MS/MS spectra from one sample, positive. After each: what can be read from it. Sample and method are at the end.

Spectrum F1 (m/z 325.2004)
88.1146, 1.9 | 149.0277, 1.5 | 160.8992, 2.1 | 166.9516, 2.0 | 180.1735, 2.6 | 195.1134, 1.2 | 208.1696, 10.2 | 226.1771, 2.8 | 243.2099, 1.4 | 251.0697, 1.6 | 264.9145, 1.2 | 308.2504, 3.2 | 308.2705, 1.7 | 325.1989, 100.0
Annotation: The ion is C14H30KN4O2+. This ion alone may not settle the call. Retention 31 s.

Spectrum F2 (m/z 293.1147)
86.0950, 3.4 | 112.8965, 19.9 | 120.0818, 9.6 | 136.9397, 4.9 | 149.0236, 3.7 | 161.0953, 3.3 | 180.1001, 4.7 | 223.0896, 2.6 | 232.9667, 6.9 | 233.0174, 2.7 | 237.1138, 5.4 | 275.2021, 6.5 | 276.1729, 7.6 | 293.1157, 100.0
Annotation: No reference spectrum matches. Formula: undetermined. Retention 31 s.

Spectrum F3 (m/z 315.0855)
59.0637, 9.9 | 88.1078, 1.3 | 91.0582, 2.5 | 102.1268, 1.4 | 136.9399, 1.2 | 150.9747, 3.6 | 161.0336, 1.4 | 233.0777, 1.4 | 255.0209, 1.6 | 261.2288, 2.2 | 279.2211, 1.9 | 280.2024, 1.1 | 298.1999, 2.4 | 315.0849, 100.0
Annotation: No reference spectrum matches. Formula: undetermined. Retention 31 s.

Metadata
Run type: pooled QC
Method: positive mode QTOF lipidomics
Project: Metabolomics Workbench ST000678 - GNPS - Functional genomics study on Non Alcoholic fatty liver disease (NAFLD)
